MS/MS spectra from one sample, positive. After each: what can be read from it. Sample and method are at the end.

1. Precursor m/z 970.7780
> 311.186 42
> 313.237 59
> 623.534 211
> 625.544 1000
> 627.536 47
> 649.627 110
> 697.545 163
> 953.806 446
Best ion formula, uncertain: C63H104NO6+. This scan alone may not settle the call. It comes off at 3919 s.

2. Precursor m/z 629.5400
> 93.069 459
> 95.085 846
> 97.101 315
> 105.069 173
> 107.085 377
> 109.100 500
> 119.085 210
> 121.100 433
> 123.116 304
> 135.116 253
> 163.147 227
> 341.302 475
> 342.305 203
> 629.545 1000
Tentative formulas, best first: C36H73N2O6+ 0.34. Small ions: 163.147 C12H19+, 135.116 C10H15+, 123.116 C9H15+, 121.100 C9H13+, 119.085 C9H11+, 109.100 C8H13+, 107.085 C8H11+, 105.069 C8H9+, 97.101 C7H13+, 95.085 C7H11+, 93.069 C7H9+. It comes off at 3928 s.

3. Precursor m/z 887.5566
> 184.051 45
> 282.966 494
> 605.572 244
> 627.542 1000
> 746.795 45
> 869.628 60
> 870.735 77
Likely formula C45H85O13P ([M+Na]+, ion C45H85NaO13P+). This scan alone may not settle the call. (p = 0.93). It comes off at 3938 s.

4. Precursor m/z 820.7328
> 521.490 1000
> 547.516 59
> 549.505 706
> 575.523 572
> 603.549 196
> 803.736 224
The ion is C51H98NO6+. Class: Glycerolipids. This scan alone may not settle the call. (p = 0.98). It comes off at 3950 s.
Annotated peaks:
  m/z 521.490 C34H65O3+
  m/z 575.523 C37H69NO3+•
  m/z 603.549 C36H75O6+

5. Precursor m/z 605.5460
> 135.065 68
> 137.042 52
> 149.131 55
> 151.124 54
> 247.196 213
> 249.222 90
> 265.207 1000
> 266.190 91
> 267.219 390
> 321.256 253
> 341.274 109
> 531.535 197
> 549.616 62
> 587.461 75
Best ion formula, uncertain: C39H73O4+. It comes off at 3951 s.

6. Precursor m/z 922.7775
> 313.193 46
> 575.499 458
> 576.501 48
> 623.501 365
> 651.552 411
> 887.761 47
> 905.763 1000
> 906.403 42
The ion is C59H104NO6+. (p = 1.00). It comes off at 3952 s.
Annotated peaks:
  m/z 313.193 C24H25+
  m/z 575.499 C37H67O4+
  m/z 623.501 C41H67O4+
  m/z 651.552 C40H75O6+

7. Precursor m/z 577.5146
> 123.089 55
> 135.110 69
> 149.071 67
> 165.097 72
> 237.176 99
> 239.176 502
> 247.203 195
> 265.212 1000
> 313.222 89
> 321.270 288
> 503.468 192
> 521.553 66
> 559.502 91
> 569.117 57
The ion is C37H69O4+. This scan alone may not settle the call. It comes off at 3955 s.

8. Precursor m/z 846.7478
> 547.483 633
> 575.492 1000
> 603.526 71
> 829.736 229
Best ion formula, uncertain: C53H100NO6+. It comes off at 3957 s.

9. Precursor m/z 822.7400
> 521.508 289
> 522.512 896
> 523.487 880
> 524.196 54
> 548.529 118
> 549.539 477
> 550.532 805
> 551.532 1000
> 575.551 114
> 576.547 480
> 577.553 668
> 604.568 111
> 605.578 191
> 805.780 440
Best ion formula, uncertain: C51H98NO6+. What was isolated is the M+2 isotope of that ion. It comes off at 3958 s.

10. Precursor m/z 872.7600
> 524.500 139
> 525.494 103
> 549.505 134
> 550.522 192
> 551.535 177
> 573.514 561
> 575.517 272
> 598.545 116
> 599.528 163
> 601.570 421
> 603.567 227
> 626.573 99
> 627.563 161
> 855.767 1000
Best ion formula, uncertain: C55H102NO6+. This scan alone may not settle the call. It comes off at 3962 s.

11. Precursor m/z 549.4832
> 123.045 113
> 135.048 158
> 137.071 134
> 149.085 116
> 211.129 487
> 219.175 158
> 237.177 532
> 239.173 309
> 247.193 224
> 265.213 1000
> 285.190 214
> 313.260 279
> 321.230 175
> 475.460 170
The ion is C35H65O4+. This scan alone may not settle the call. It comes off at 3966 s.

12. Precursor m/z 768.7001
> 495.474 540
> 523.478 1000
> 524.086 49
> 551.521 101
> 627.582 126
Best ion formula, uncertain: C47H94NO6+. It comes off at 3973 s.

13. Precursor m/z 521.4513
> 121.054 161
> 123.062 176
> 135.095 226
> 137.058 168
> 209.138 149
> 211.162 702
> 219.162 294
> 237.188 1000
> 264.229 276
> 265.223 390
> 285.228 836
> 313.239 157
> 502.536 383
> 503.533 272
Best ion formula, uncertain: C33H61O4+. This scan alone may not settle the call. Some main peaks are unassigned, so the spectrum may be mixed. It comes off at 3977 s.

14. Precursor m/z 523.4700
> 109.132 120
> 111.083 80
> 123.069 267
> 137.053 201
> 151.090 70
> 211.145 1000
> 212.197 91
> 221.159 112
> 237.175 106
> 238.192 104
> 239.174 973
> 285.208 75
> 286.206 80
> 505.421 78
Best ion formula, uncertain: C33H63O4+. This scan alone may not settle the call. It comes off at 3978 s.

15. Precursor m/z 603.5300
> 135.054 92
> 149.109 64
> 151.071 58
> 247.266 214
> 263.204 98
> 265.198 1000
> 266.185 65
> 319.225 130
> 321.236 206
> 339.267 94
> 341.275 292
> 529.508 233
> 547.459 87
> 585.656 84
Best ion formula, uncertain: C39H71O4+. This scan alone may not settle the call. Some main peaks are unassigned, so the spectrum may be mixed. It comes off at 3983 s.

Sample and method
Sample origin: Homo sapiens
Instrument: LTQ Orbitrap Velos
Preparation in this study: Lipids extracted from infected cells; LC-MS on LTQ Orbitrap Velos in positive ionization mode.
Sample metadata: dose: MOI 5; method: lipidomics, positive ionization, LTQ Orbitrap Velos; treatment: icSARS-CoV delta ORF6 mutant infection; material: cells; time: 60 h post-infection; strain: 2B4
Dataset: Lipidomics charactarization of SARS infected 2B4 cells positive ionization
